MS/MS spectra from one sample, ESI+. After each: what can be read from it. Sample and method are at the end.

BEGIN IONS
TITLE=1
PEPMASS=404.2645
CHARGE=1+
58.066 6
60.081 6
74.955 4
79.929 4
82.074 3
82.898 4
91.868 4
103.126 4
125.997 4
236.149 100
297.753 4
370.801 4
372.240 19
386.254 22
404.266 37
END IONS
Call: Precursor loses H2O to 386.254. Formula candidates: C20H38NO7+, score 0.92. The first would be C20H37NO7 as [M+H]+. Assuming C20H38NO7+: fragments: 386.254 C20H36NO6+, 236.149 C10H22NO5+, 60.081 C3H10N+, 58.066 C3H8N+. Retention 3.5 min.

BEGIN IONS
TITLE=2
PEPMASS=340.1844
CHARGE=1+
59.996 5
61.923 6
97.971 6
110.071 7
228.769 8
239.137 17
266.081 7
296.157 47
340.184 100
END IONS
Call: Best ion formula, uncertain: C14H27N3NaO5+. Retention 1.9 min.
Peak assignments: 110.071 C5H8N3+; 239.137 C10H20N2NaO3+; 296.157 C12H23N3NaO4+ loss of C2H4O; 340.184 precursor

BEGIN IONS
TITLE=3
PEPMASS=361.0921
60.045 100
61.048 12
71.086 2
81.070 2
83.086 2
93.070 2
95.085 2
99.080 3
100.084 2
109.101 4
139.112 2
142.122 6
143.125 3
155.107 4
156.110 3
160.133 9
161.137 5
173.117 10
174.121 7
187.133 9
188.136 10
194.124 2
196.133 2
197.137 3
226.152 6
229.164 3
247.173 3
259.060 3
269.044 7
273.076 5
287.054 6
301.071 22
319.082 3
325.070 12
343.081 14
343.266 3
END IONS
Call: The ion is C18H17O8+. A better scan would help confirm this. Much of the strong signal is not assigned to this ion. Retention 4.4 min.

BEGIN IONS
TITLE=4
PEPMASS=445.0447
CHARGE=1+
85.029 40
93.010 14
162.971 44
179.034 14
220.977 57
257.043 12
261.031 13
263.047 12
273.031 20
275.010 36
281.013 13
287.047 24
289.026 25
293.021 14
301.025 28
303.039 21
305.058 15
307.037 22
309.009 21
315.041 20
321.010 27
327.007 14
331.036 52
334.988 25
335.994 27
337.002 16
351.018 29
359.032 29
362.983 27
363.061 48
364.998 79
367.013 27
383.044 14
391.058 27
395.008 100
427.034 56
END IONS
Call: Best ion formula, uncertain: C19H19Cl2O8+. This ion alone may not settle the call. Retention 4.3 min.
Peak assignments: 85.029 C4H5O2+; 93.010 C3H6ClO+; 162.971 C6H5Cl2O+; 179.034 C9H7O4+; 220.977 C8H7Cl2O3+; 257.043 C8H14ClO7+; 261.031 C14H10ClO3+; 263.047 C14H12ClO3+; 273.031 C15H10ClO3+; 275.010 C14H8ClO4+; 281.013 C14H11Cl2O2+; 287.047 C16H12ClO3+; 289.026 C15H10ClO4+; 293.021 C14H10ClO5+; 301.025 C16H10ClO4+; 305.058 C16H14ClO4+; 307.037 C15H12ClO5+; 309.009 C15H11Cl2O3+; 315.041 C17H12ClO4+; 331.036 C17H12ClO5+; 334.988 C16H9Cl2O4+; 335.994 C16H10Cl2O4+•; 337.002 C16H11Cl2O4+; 351.018 C17H13Cl2O4+ loss of C2H6O4; 359.032 C18H12ClO6+ loss of CH7ClO2; 362.983 C17H9Cl2O5+ loss of C2H10O3; 364.998 C17H11Cl2O5+ loss of C2H8O3; 367.013 C17H13Cl2O5+ loss of C2H6O3; 383.044 C18H17Cl2O5+ loss of CH2O3; 391.058 C19H16ClO7+ loss of H3ClO; 395.008 C18H13Cl2O6+ loss of CH6O2; 427.034 C19H17Cl2O7+ loss of H2O

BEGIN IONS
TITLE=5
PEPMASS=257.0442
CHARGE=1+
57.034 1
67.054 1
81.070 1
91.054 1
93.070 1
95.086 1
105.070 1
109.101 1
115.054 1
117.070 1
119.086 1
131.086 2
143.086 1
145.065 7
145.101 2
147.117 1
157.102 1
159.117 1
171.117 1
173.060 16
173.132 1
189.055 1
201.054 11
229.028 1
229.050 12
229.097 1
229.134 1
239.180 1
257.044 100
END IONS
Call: Ion C14H9O5+, likely [M+H]+ of C14H8O5; structure open. Retention 4.4 min.
Peak assignments: 173.060 C11H9O2+ loss of C3O3; 201.054 C12H9O3+ loss of C2O2; 229.050 C13H9O4+ loss of CO; 257.044 precursor

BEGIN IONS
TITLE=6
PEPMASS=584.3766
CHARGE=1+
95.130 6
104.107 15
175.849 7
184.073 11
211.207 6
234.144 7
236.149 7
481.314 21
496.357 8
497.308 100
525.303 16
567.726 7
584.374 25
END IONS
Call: Precursor loses C3H9N to 525.303. Fragments with one fitting formula: 104.107 C5H14NO+. Retention 4.3 min.

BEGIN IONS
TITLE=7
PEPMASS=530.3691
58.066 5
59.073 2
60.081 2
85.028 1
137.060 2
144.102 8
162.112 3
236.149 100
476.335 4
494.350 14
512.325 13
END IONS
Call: Tentatively the lipid LDGTS 18:2;O2 (C28H51NO8, [M+H]+). Retention 4.2 min.
Peak assignments: 58.066 C3H8N+; 144.102 C7H14NO2+; 236.149 C10H22NO5+; 476.335 C28H46NO5+ loss of 3 H2O

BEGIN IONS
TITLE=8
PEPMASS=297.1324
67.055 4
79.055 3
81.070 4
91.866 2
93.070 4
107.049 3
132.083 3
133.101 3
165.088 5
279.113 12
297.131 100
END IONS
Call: Fragments with one fitting formula: 107.049 C7H7O+, 81.070 C6H9+, 67.055 C5H7+. Retention 3.8 min.

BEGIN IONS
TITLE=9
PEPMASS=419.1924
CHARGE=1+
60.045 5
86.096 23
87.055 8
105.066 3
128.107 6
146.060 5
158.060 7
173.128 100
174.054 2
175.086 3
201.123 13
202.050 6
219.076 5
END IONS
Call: Formula candidates: C20H27N4O6+, score 0.74. The first would be C20H26N4O6 as [M+H]+. Assuming C20H27N4O6+: main product ions: 219.076 C11H11N2O3+, 202.050 C11H8NO3+, 201.123 C9H17N2O3+, 173.128 C8H17N2O2+, 158.060 C10H8NO+, 146.060 C9H8NO+, 128.107 C7H14NO+, 87.055 C3H7N2O+, 86.096 C5H12N+, 60.045 C2H6NO+. Retention 3.1 min.

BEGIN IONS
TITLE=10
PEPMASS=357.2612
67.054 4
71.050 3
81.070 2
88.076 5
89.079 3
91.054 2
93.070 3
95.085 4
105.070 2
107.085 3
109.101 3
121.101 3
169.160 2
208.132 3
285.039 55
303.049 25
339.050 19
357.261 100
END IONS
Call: Fragments with one fitting formula: 109.101 C8H13+, 107.085 C8H11+, 95.085 C7H11+, 93.070 C7H9+, 88.076 C4H10NO+, 71.050 C4H7O+, 67.054 C5H7+. Retention 4.1 min.

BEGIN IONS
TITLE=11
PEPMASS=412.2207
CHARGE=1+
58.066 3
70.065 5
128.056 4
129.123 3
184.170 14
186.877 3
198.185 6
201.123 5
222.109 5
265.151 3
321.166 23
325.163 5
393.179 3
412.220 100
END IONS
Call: Ion C21H31N3NaO4+, likely [M+Na]+ of C21H31N3O4; structure open. This ion alone may not settle the call. Retention 3.7 min.
Peak assignments: 58.066 C3H8N+; 70.065 C4H8N+; 184.170 C11H22NO+; 198.185 C12H24NO+; 201.123 C9H17N2O3+; 222.109 C10H17NNaO3+; 321.166 C14H24N3NaO4+•; 412.220 precursor

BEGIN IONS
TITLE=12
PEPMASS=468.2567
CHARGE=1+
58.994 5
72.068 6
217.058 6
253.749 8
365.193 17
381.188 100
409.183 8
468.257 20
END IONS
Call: Formula candidates: C22H39NNaO8+, score 0.35. Retention 3.1 min.

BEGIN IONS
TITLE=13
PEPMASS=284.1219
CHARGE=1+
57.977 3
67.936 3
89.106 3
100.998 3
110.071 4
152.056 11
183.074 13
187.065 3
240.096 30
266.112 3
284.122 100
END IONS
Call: Best ion formula, uncertain: C10H19N3NaO5+. Retention 0.4 min.
Candidates for C10H19N3O5 [M+Na]+, with the chance of each: Thr-Ala-Ala, CC(NC(=O)C(C)NC(=O)C(N)C(C)O)C(=O)O, p=0.39; CCNC(=O)C(CC(=O)O)NC(=O)C(N)C(C)O (in silico), p=0.03; none of these, p=0.58
Peak assignments: 89.106 C4H13N2+; 100.998 C2HN2O3+; 110.071 C5H8N3+; 183.074 C6H12N2NaO3+; 240.096 C8H15N3NaO4+ loss of C2H4O; 266.112 C10H17N3NaO4+ loss of H2O; 284.122 precursor

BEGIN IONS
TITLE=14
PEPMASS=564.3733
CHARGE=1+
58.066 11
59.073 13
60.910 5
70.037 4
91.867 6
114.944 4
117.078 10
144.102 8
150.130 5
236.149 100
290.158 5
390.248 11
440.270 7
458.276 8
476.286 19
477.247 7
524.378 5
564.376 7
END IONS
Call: Fragments with one fitting formula: 144.102 C7H14NO2+, 58.066 C3H8N+. Formula candidates: C28H54NO10+, score 0.29. Retention 4.0 min.

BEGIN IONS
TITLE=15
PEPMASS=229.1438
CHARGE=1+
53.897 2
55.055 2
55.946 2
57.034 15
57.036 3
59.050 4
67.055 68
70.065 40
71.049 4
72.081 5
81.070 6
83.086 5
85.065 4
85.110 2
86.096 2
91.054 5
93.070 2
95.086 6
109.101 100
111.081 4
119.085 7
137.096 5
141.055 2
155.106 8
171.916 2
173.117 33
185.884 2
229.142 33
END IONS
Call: Fragments with one fitting formula: 173.117 C9H17O3+, 155.106 C9H15O2+, 137.096 C9H13O+, 109.101 C8H13+, 95.086 C7H11+, 83.086 C6H11+, 81.070 C6H9+, 70.065 C4H8N+, 67.055 C5H7+, 57.034 C3H5O+. Often a marker: 70.065 (proline immonium); isomers are possible. Retention 2.6 min.

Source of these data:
Source given for the study: environmental samples
Mass spectrometer: Q Exactive
Preparation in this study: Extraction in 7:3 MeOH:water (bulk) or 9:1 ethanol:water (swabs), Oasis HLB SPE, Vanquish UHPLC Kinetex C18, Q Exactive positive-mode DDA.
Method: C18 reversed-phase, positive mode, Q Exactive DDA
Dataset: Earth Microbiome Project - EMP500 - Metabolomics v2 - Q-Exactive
